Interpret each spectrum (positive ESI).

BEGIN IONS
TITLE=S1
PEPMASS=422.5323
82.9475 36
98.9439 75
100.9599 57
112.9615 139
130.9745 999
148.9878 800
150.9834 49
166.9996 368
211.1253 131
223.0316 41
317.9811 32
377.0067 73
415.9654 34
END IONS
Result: Likely inorganic or metal-containing ion. Confidence 0.80. tR 0.1 min.

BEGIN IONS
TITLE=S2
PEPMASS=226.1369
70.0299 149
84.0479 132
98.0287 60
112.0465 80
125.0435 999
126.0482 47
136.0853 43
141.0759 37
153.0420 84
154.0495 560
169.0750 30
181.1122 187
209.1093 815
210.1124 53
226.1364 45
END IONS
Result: Mass differences fit NH3 to 209.1093. Formula: undetermined. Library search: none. tR 0.3 min.

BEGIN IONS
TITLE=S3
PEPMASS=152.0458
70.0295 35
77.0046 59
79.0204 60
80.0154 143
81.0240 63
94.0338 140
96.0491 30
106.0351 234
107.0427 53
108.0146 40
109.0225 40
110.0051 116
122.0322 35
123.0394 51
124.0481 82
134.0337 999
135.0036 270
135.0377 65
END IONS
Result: Ion formula probably C6H6N3O2+. This scan alone may not settle the call. tR 0.3 min.

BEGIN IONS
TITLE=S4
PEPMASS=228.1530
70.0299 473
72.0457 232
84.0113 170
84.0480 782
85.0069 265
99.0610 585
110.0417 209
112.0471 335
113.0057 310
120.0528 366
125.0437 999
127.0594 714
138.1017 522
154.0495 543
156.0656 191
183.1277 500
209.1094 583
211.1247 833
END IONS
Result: Formula: undetermined. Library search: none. tR 0.4 min.

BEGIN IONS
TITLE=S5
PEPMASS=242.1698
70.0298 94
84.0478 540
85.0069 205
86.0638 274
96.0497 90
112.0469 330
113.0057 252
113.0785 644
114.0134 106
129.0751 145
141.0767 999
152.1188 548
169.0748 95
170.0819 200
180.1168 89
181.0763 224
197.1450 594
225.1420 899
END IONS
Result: Mass differences fit NH3 to 225.1420. Formula: undetermined. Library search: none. tR 0.5 min.

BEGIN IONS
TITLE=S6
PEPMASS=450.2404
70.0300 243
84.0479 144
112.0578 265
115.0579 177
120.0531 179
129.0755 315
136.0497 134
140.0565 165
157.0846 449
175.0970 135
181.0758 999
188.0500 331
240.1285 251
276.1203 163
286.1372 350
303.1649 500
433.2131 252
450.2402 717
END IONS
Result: Mass differences fit NH3 to 433.2131. Formula: undetermined. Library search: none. tR 0.5 min.

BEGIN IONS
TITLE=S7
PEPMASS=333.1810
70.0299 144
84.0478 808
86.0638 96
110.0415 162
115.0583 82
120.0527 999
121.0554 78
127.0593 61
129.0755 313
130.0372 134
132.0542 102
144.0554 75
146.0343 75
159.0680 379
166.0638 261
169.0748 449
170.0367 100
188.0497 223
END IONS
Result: By mass alone: 144.0554 C8H6N3+. Formula: undetermined. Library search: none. tR 0.5 min.

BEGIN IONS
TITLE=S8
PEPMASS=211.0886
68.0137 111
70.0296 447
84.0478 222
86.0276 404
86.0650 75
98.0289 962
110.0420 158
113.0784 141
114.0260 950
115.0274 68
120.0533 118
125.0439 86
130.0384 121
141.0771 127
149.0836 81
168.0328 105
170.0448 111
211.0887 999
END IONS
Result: Formula: undetermined. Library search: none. tR 0.5 min.

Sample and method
Organism: Propionibacterium sp.
Instrument: impact HD
Study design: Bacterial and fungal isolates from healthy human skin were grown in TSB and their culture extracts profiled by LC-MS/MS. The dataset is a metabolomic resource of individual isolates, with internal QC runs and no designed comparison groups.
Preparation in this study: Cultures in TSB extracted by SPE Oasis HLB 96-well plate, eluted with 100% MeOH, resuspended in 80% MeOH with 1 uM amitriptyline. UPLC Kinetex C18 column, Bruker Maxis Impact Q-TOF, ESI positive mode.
This injection: medium: TSB; setting: human skin isolate; material: culture extract of skin isolate; extract: SPE HLB, 100% MeOH elution
Study: Human Skin Microbiome Isolates
Tags: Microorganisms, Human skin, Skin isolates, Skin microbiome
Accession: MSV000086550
